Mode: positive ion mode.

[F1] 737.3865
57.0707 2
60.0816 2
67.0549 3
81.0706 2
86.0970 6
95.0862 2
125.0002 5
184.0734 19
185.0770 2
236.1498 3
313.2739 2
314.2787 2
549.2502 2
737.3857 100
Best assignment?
Small ions: 95.0862 C7H11+, 86.0970 C5H12N+, 81.0706 C6H9+, 67.0549 C5H7+. No formula scored well. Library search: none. CE 27.5.

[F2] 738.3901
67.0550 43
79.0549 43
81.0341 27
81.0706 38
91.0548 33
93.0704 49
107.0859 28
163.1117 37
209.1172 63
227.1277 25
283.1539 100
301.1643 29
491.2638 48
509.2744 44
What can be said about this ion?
Small ions: 163.1117 C11H15O+, 107.0859 C8H11+, 93.0704 C7H9+, 91.0548 C7H7+, 81.0706 C6H9+, 81.0341 C5H5O+, 79.0549 C6H7+. Tentative formulas, best first: C47H52N3O5+ 0.12. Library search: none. CE 27.5.

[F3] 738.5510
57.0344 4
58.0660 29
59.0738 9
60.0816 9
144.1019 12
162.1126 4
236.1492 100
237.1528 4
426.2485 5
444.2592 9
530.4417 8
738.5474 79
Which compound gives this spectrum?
Tentative formulas, best first: C42H76NO9+ 0.58. The first would be C42H75NO9 as [M+H]+. Assuming C42H76NO9+: peaks explained: 530.4417 C30H60NO6+, 444.2592 C22H38NO8+, 426.2485 C22H36NO7+, 236.1492 C10H22NO5+, 162.1126 C7H16NO3+, 144.1019 C7H14NO2+, 60.0816 C3H10N+, 58.0660 C3H8N+, 57.0344 C3H5O+. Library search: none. CE 27.5.

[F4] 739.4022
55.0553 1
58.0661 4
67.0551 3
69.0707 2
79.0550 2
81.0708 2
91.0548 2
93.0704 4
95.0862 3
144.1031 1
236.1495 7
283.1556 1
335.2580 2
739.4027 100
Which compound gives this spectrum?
Small ions: 95.0862 C7H11+, 93.0704 C7H9+, 91.0548 C7H7+, 79.0550 C6H7+. No formula scored well. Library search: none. CE 27.5.

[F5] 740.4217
55.0551 24 C4H7+
67.0551 41 C5H7+
69.0708 24 C5H9+
79.0550 42 C6H7+
81.0706 38 C6H9+
91.0548 94 C7H7+
93.0706 25 C7H9+
105.0704 41 C8H9+
119.0858 25 C9H11+
133.1013 34 C10H13+
253.1437 58 C14H21O4+
291.1954 99 C18H27O3+
365.2324 37 C21H33O5+
543.3314 100 C32H47O7+ (C6H15NO6 lost)
What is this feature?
Likely formula C38H58O13 ([M+NH4]+, ion C38H62NO13+). (p = 0.76). CE 27.5.

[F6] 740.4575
55.0551 22 C4H7+
67.0551 44 C5H7+
79.0550 42 C6H7+
81.0706 45 C6H9+
91.0548 26 C7H7+
93.0704 47 C7H9+
95.0861 31 C7H11+
107.0860 24 C8H11+
121.1015 20 C9H13+
163.1118 20 C11H15O+
261.2211 19 C18H29O+
283.1540 94 C15H23O5+
335.2581 100 C21H35O3+
543.3678 65 C33H51O6+ (C6H15NO6 lost)
Which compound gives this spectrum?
Ion formula probably C39H66NO12+. (p = 0.64). CE 27.5.

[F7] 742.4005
67.0550 46 C5H7+
69.0707 49 C5H9+
79.0549 71 C6H7+
81.0706 56 C6H9+
91.0548 64 C7H7+
93.0704 65 C7H9+
95.0860 37 C7H11+
105.0703 32 C8H9+
119.0858 48 C9H11+
121.1014 53 C9H13+
131.0857 33 C10H11+
283.1539 95 C15H23O5+
337.2007 51 C19H29O5+
545.3107 100 C31H45O8+ (C6H15NO6 lost)
Best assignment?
Likely formula C37H56O14 ([M+NH4]+, ion C37H60NO14+). (p = 0.78). CE 27.5.

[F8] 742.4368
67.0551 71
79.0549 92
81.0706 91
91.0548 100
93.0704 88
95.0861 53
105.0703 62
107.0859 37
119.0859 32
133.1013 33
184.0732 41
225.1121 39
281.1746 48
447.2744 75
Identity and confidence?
Tentative formulas, best first: C38H64NO13+ 0.52. Assuming C38H64NO13+: fragments: 447.2744 C26H39O6+, 281.1746 C16H25O4+, 225.1121 C12H17O4+, 133.1013 C10H13+, 119.0859 C9H11+, 107.0859 C8H11+, 105.0703 C8H9+, 95.0861 C7H11+, 93.0704 C7H9+, 91.0548 C7H7+, 81.0706 C6H9+, 79.0549 C6H7+, 67.0551 C5H7+. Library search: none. CE 27.5.

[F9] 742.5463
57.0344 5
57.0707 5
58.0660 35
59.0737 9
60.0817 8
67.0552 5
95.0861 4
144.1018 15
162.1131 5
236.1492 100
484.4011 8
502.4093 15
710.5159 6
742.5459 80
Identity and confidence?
Small ions: 162.1131 C7H16NO3+, 144.1018 C7H14NO2+. No formula scored well. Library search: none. CE 27.5.

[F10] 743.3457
61.0292 6 C2H5O2+
67.0551 4 C5H7+
69.0343 4 C4H5O+
79.0548 5 C6H7+
81.0341 5 C5H5O+
81.0706 5 C6H9+
85.0291 7 C4H5O2+
91.0547 4 C7H7+
93.0704 5 C7H9+
97.0290 5 C5H5O2+
467.1887 8 C21H32NaO10+
711.3215 8 C33H52NaO15+ (CH4O lost)
725.3348 7 C34H54NaO15+ (H2O lost)
743.3461 100 precursor
Identity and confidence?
Ion formula probably C34H56NaO16+. (p = 0.66). CE 27.5.

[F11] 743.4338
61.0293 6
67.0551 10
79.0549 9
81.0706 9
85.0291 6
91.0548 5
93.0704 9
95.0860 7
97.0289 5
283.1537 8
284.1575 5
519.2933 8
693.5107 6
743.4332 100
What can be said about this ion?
Small ions: 97.0289 C5H5O2+, 95.0860 C7H11+, 93.0704 C7H9+, 91.0548 C7H7+, 85.0291 C4H5O2+, 81.0706 C6H9+, 79.0549 C6H7+. No formula scored well. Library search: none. CE 27.5.

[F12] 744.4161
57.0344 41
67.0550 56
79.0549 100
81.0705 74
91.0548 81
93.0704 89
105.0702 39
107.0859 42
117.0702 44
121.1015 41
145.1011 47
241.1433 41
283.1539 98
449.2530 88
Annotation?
Tentative formulas, best first: C37H62NO14+ 0.51. The first would be C37H58O14 as [M+NH4]+. Assuming C37H62NO14+: fragments: 449.2530 C25H37O7+, 283.1539 C15H23O5+, 241.1433 C13H21O4+, 145.1011 C11H13+, 121.1015 C9H13+, 117.0702 C9H9+, 107.0859 C8H11+, 105.0702 C8H9+, 93.0704 C7H9+, 91.0548 C7H7+, 81.0705 C6H9+, 79.0549 C6H7+, 67.0550 C5H7+, 57.0344 C3H5O+. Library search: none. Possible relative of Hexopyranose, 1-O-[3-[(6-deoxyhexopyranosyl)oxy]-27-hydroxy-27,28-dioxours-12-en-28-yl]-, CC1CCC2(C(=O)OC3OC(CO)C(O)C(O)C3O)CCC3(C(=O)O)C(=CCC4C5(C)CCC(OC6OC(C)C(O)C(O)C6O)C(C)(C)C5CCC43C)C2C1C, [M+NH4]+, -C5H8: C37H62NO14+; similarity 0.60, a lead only. CE 27.5.

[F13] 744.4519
67.0550 80 C5H7+
79.0549 100 C6H7+
81.0705 84 C6H9+
91.0548 86 C7H7+
93.0704 100 C7H9+
95.0861 38 C7H11+
105.0703 63 C8H9+
107.0859 63 C8H11+
119.0858 53 C9H11+
133.1013 49 C10H13+
135.1169 50 C10H15+
255.1591 47 C14H23O4+
283.1540 46 C15H23O5+
449.2903 47 C26H41O6+
Identity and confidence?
Ion formula probably C38H66NO13+. (p = 0.56). CE 27.5.

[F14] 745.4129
61.0293 5 C2H5O2+
67.0551 4 C5H7+
69.0343 3 C4H5O+
73.0292 4 C3H5O2+
79.0550 4 C6H7+
81.0705 4 C6H9+
85.0290 6 C4H5O2+
91.0395 4 C3H7O3+
93.0705 5 C7H9+
95.0861 4 C7H11+
97.0289 4 C5H5O2+
467.1895 4 C21H32NaO10+
519.2928 10 C27H44NaO8+
745.4128 100 precursor
What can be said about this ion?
Likely formula C39H62O12 ([M+Na]+, ion C39H62NaO12+). (p = 0.77). CE 27.5.

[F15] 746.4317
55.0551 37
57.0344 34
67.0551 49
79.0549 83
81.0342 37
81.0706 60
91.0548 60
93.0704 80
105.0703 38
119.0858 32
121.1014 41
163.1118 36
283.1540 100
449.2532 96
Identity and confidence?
Small ions: 163.1118 C11H15O+, 121.1014 C9H13+, 119.0858 C9H11+, 105.0703 C8H9+, 93.0704 C7H9+, 91.0548 C7H7+, 81.0706 C6H9+, 81.0342 C5H5O+, 79.0549 C6H7+. Tentative formulas, best first: C37H64NO14+ 0.48. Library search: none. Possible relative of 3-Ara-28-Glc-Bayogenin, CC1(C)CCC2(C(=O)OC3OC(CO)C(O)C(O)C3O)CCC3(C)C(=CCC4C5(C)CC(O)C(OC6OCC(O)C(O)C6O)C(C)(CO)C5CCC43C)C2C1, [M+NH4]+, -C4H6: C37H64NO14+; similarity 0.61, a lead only. CE 27.5.

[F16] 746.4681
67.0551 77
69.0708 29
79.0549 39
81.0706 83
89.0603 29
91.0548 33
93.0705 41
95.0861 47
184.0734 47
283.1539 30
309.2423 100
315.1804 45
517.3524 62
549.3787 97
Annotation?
Tentative formulas, best first: C38H68NO13+ 0.55. Assuming C38H68NO13+: assigned ions: 549.3787 C32H53O7+, 315.1804 C16H27O6+, 309.2423 C19H33O3+, 283.1539 C15H23O5+, 95.0861 C7H11+, 93.0705 C7H9+, 91.0548 C7H7+, 89.0603 C4H9O2+, 81.0706 C6H9+, 79.0549 C6H7+, 69.0708 C5H9+, 67.0551 C5H7+. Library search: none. CE 27.5.

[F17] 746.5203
67.0551 62 C5H7+
71.0863 36 C5H11+
79.0549 72 C6H7+
81.0705 46 C6H9+
91.0548 100 C7H7+
93.0704 56 C7H9+
105.0703 59 C8H9+
117.0702 72 C9H9+
129.0700 50 C10H9+
131.0857 51 C10H11+
141.0700 29 C11H9+
143.0856 27 C11H11+
145.1011 30 C11H13+
169.1013 31 C13H13+
Identity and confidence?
Ion formula probably C43H72NO9+. (p = 0.57). CE 27.5.

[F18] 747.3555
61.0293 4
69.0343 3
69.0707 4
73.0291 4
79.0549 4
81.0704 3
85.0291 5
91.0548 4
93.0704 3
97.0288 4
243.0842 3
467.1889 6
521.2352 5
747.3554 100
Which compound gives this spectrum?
Small ions: 97.0288 C5H5O2+, 93.0704 C7H9+, 91.0548 C7H7+, 85.0291 C4H5O2+, 81.0704 C6H9+, 79.0549 C6H7+, 73.0291 C3H5O2+. Tentative formulas, best first: C34H55N2O16+ 0.08. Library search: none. CE 27.5.

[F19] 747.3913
61.0293 4 C2H5O2+
67.0550 6 C5H7+
73.0292 4 C3H5O2+
79.0549 7 C6H7+
81.0342 4 C5H5O+
81.0706 7 C6H9+
85.0290 4 C4H5O2+
91.0548 8 C7H7+
93.0704 5 C7H9+
97.0288 4 C5H5O2+
105.0703 4 C8H9+
465.2104 4 C22H34NaO9+
523.2522 5 C25H40NaO10+
747.3926 100 precursor
Annotation?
Ion formula probably C38H60NaO13+. (p = 0.63). CE 27.5.

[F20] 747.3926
61.0293 6 C2H5O2+
67.0551 6 C5H7+
69.0343 5 C4H5O+
73.0293 4 C3H5O2+
79.0549 7 C6H7+
81.0342 5 C5H5O+
81.0705 7 C6H9+
85.0291 5 C4H5O2+
91.0548 11 C7H7+
93.0704 6 C7H9+
97.0290 4 C5H5O2+
105.0704 4 C8H9+
437.1783 5 C20H30NaO9+
747.3921 100 precursor
Annotation?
Ion formula probably C38H60NaO13+. (p = 0.63). CE 27.5.

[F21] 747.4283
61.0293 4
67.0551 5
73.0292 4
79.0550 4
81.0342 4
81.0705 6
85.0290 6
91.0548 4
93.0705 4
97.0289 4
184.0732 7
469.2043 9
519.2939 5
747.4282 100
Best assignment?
Small ions: 97.0289 C5H5O2+, 93.0705 C7H9+, 91.0548 C7H7+, 85.0290 C4H5O2+, 81.0705 C6H9+, 81.0342 C5H5O+, 79.0550 C6H7+, 73.0292 C3H5O2+. No formula scored well. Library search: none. CE 27.5.

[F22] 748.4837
55.0552 33 C4H7+
67.0551 50 C5H7+
69.0707 43 C5H9+
79.0550 43 C6H7+
81.0342 32 C5H5O+
81.0706 54 C6H9+
93.0705 49 C7H9+
95.0861 35 C7H11+
163.1118 32 C11H15O+
241.1433 37 C13H21O4+
311.2580 100 C19H35O3+
315.1801 55 C16H27O6+
519.3685 79
551.3943 58 C32H55O7+ (C6H15NO6 lost)
Which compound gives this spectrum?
Ion formula probably C38H70NO13+. (p = 0.72). CE 27.5.

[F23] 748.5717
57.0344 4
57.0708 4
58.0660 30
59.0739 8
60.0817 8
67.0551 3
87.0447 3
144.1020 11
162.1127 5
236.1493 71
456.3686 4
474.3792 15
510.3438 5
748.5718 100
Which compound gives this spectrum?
Small ions: 162.1127 C7H16NO3+, 144.1020 C7H14NO2+. No formula scored well. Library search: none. CE 27.5.

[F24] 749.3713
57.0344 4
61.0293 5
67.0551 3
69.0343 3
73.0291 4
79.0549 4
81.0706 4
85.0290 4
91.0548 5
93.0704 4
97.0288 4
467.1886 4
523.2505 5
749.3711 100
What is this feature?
Small ions: 97.0288 C5H5O2+, 93.0704 C7H9+, 91.0548 C7H7+, 85.0290 C4H5O2+, 81.0706 C6H9+, 79.0549 C6H7+, 73.0291 C3H5O2+. No formula scored well. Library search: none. CE 27.5.

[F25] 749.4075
61.0293 6 C2H5O2+
67.0550 7 C5H7+
73.0292 5 C3H5O2+
79.0549 7 C6H7+
81.0705 6 C6H9+
85.0291 6 C4H5O2+
91.0548 5 C7H7+
93.0704 6 C7H9+
97.0289 6 C5H5O2+
439.1958 8 C20H32NaO9+
467.1881 5
551.2817 5
663.2991 6 C32H48NaO13+ (C6H14 lost)
749.4084 100 precursor
What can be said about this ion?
Ion formula probably C38H62NaO13+. (p = 0.63). CE 27.5.

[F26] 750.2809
69.0343 6 C4H5O+
97.0289 7 C5H5O2+
115.0393 6 C5H7O3+
119.0494 12 C8H7O+
147.0440 100 C9H7O2+
159.0442 4 C10H7O2+
261.0753 6
309.0966 20 C15H17O7+
423.1279 5
Annotation?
Likely formula C32H44O19 ([M+NH4]+, ion C32H48NO19+). (p = 0.85). CE 27.5.

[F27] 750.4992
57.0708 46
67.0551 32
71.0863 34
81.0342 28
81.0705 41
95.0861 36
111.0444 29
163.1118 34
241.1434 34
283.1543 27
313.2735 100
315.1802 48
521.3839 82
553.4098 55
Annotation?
Small ions: 163.1118 C11H15O+, 111.0444 C6H7O2+, 95.0861 C7H11+, 81.0705 C6H9+, 81.0342 C5H5O+. No formula scored well. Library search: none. CE 27.5.

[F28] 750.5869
57.0344 5 C3H5O+
57.0707 4 C4H9+
58.0660 33 C3H8N+
59.0738 10
60.0816 9 C3H10N+
144.1019 14 C7H14NO2+
162.1125 5 C7H16NO3+
236.1492 100 C10H22NO5+
456.3680 7 C26H50NO5+
474.3786 16 C26H52NO6+
494.3470 6
732.5766 100
733.5801 17
Which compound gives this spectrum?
Ion formula probably C44H80NO8+. CE 27.5.

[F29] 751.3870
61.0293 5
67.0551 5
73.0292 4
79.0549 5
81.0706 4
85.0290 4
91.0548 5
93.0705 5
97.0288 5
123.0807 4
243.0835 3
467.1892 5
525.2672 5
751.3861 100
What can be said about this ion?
Small ions: 123.0807 C8H11O+, 97.0288 C5H5O2+, 93.0705 C7H9+, 91.0548 C7H7+, 85.0290 C4H5O2+, 81.0706 C6H9+, 79.0549 C6H7+. No formula scored well. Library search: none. CE 27.5.

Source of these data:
Source given for the study: Lygodium japonicum
Instrument: Q Exactive
Dataset: Reference metabolome of Lygodium japonicum, several tissues, redundant spectra removed
